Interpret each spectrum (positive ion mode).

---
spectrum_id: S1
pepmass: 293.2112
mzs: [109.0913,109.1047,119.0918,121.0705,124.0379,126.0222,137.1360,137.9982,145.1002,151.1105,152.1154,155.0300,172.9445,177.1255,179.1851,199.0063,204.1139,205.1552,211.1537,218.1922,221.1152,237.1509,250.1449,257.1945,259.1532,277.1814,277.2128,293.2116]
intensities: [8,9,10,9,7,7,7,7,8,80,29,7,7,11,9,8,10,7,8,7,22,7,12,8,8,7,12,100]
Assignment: Ion formula probably C18H29O3+. This scan alone may not settle the call. RT = 6.8 min

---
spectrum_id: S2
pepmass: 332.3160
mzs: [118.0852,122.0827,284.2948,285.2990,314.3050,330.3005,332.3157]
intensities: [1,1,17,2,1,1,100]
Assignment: C19H42NO3+; most likely C19H41NO3 as [M+H]+. No structure assigned. RT = 6.8 min.
Annotated peaks: 284.2948 C18H38NO+ | 332.3157 precursor
Possible structures for C19H41NO3 [M+H]+ (probability): 20% CCCCCCCCCCCCCCC[N+]([O-])(CCO)CCO (in silico) | 80% other

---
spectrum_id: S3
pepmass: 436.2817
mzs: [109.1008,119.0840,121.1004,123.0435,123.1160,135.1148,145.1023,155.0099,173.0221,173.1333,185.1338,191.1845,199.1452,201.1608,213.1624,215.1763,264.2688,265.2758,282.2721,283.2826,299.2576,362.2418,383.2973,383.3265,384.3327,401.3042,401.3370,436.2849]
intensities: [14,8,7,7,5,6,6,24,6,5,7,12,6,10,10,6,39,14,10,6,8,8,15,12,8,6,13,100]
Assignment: By mass alone: 109.1008 C8H13+. RT = 6.8 min

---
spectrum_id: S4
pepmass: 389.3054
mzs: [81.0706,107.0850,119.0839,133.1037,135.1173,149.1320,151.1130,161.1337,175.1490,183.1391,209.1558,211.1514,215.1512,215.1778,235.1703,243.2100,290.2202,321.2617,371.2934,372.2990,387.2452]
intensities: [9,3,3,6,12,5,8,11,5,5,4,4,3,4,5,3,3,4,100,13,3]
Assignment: The ion is C25H41O3+. Class: Steroids and steroid derivatives. This scan alone may not settle the call. RT = 6.8 min.
Annotated peaks: 81.0706 C6H9+ | 135.1173 C10H15+ | 149.1320 C11H17+ | 175.1490 C13H19+ | 371.2934 C25H39O2+
Possible structures for C25H42O4 [M+H-H2O]+ (probability): 20% Methyl Deoxycholate, COC(=O)CCC(C)C1CCC2C3CCC4CC(O)CCC4(C)C3CC(O)C12C | 3% COC1CCC2(C)C(CCC3C2CC(O)C2(C)C(C(C)CCC(=O)O)CCC32)C1 | 77% other

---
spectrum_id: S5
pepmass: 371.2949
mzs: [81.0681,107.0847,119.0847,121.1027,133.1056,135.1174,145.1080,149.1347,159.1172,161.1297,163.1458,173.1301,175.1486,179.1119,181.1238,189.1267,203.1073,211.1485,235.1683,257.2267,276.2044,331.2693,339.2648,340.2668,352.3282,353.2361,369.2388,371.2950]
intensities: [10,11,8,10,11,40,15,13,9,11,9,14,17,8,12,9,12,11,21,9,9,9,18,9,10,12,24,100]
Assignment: The ion is C25H39O2+. RT = 6.8 min

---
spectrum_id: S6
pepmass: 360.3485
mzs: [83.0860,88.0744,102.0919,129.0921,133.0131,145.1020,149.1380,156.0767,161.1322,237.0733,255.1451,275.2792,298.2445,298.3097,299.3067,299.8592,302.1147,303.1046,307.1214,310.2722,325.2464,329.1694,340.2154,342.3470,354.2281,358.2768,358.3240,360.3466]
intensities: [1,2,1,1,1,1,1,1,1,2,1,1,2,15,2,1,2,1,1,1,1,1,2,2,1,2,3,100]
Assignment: Ion formula probably C21H46NO3+. This scan alone may not settle the call. RT = 6.9 min

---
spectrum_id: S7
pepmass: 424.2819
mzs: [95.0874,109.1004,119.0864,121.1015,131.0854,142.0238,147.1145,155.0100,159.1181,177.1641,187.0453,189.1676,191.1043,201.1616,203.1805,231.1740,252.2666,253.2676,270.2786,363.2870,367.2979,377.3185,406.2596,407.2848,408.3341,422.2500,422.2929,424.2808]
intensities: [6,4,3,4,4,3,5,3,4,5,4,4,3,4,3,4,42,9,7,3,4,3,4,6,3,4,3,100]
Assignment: Ion formula probably C20H43NO6P+. This scan alone may not settle the call. RT = 6.9 min

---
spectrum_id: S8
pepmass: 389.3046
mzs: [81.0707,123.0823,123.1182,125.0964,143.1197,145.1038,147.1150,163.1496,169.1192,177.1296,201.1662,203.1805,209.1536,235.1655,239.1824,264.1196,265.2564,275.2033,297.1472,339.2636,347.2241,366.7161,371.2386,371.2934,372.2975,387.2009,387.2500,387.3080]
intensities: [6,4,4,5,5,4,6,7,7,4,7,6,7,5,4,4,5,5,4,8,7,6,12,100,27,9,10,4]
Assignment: C25H41O3+; most likely C25H40O3 as [M+H]+. No structure assigned. RT = 6.9 min.
Annotated peaks: 81.0707 C6H9+ | 125.0964 C8H13O+ | 209.1536 C13H21O2+ | 371.2934 C25H39O2+

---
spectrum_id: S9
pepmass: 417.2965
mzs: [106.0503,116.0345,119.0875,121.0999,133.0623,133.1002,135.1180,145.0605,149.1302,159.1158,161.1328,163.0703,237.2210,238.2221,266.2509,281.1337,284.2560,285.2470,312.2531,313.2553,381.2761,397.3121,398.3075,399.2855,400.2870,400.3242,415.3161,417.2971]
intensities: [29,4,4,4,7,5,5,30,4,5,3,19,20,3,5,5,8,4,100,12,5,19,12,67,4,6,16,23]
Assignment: C21H41N2O6+; most likely C21H40N2O6 as [M+H]+. No structure assigned. This scan alone may not settle the call. RT = 6.9 min.
Annotated peaks: 106.0503 C3H8NO3+ | 133.1002 C10H13+ | 145.0605 C5H9N2O3+ | 159.1158 C12H15+ | 237.2210 C16H29O+ | 312.2531 C18H34NO3+ | 381.2761 C21H37N2O4+ | 399.2855 C21H39N2O5+ | 417.2971 precursor
Possible structures for C21H40N2O6 [M+H]+ (probability): 10% CCCCCCCCCCCCCC(O)CC(=O)NCC(=O)NC(CO)C(=O)O (in silico) | 4% CC(C)CCCCCCCCCCC(O)CC(=O)NCC(=O)NC(CO)C(=O)O (in silico) | 86% other

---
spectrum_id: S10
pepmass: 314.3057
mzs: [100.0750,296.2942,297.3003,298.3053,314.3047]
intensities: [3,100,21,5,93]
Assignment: C19H40NO2+; most likely C19H39NO2 as [M+H]+. No structure assigned. This scan alone may not settle the call. RT = 7.0 min.
Annotated peaks: 296.2942 C19H38NO+ | 314.3047 precursor

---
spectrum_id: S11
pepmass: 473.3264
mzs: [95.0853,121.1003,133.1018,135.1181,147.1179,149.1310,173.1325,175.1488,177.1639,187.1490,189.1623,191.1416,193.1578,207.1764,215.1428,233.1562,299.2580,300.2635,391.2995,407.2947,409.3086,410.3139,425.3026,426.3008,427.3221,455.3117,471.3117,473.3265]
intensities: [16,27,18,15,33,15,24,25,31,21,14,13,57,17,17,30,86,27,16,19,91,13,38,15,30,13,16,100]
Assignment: C29H45O5+; most likely C29H44O5 as [M+H]+. No structure assigned. RT = 7.0 min.
Annotated peaks: 95.0853 C7H11+ | 121.1003 C9H13+ | 133.1018 C10H13+ | 173.1325 C13H17+ | 175.1488 C13H19+ | 177.1639 C13H21+ | 187.1490 C14H19+ | 193.1578 C13H21O+ | 215.1428 C15H19O+ | 299.2580 C18H35O3+ | 391.2995 C28H39O+ | 407.2947 C28H39O2+ | 409.3086 C28H41O2+ | 427.3221 C28H43O3+ | 473.3265 precursor

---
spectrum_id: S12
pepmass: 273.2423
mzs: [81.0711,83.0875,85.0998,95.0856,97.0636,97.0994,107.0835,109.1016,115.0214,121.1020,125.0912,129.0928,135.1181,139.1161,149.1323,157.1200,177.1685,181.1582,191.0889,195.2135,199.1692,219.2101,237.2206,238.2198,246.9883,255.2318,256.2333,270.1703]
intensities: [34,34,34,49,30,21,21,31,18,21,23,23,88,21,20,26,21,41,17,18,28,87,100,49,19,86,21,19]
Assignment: The ion is C16H33O3+. RT = 7.0 min

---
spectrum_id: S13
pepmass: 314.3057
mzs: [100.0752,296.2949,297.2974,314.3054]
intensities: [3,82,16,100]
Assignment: C19H40NO2+; most likely C19H39NO2 as [M+H]+. No structure assigned. This scan alone may not settle the call. RT = 7.0 min.
Annotated peaks: 296.2949 C19H38NO+ | 314.3054 precursor

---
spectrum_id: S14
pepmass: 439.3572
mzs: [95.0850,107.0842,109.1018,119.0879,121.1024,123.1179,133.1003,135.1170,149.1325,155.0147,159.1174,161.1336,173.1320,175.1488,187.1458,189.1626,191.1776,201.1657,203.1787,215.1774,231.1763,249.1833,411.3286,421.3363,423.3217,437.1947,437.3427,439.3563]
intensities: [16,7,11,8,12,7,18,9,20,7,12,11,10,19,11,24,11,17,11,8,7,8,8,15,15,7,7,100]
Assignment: The ion is C30H47O2+. RT = 7.0 min

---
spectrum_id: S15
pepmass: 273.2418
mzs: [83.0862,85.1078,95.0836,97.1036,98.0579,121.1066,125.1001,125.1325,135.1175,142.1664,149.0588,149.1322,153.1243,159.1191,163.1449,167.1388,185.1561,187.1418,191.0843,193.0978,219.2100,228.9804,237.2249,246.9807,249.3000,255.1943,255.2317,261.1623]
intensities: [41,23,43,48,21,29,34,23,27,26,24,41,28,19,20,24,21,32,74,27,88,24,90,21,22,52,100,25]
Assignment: The ion is C16H33O3+. RT = 7.0 min

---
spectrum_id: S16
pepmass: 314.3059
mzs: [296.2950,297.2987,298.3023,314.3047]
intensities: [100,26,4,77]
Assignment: The ion is C19H40NO2+. This scan alone may not settle the call. RT = 7.0 min.
Annotated peaks: 296.2950 C19H38NO+ | 314.3047 precursor

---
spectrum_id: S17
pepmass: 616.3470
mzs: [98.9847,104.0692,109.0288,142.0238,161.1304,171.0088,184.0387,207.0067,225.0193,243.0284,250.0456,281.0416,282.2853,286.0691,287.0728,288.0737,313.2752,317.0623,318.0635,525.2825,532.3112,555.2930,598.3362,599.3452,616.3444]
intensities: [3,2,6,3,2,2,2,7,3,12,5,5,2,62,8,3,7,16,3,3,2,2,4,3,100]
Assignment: C27H55NO12P+; most likely C27H54NO12P as [M+H]+. No structure assigned. RT = 7.0 min.
Annotated peaks: 98.9847 H4O4P+ | 109.0288 C6H5O2+ | 243.0284 C13H7O5+ | 281.0416 C9H14O8P+ | 286.0691 C8H17NO8P+ | 317.0623 C9H18O10P+ | 525.2825 C24H46O10P+ | 598.3362 C27H53NO11P+ | 616.3444 precursor

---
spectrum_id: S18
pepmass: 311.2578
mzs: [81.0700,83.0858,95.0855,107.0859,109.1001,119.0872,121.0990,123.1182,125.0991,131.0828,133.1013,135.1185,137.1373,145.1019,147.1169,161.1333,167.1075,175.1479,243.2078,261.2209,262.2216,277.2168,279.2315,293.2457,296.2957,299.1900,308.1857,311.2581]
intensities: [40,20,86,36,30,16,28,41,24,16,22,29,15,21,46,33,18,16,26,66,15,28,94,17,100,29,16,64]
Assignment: The ion is C19H35O3+. RT = 7.1 min

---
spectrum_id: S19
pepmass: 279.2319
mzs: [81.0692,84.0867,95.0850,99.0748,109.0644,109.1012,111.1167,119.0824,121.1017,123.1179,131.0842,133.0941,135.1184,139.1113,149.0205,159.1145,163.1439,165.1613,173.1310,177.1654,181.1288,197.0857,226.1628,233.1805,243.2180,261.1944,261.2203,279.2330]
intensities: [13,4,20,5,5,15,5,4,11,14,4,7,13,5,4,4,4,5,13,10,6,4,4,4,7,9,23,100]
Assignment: The ion is C18H31O2+. RT = 7.1 min

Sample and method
Sample origin: Mus musculus
Mass spectrometer: maXis
Preparation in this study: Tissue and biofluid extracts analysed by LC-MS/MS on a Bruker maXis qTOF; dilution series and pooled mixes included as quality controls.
Run details: treatment: poly I:C, no Streptococcus; material: cecum
Title: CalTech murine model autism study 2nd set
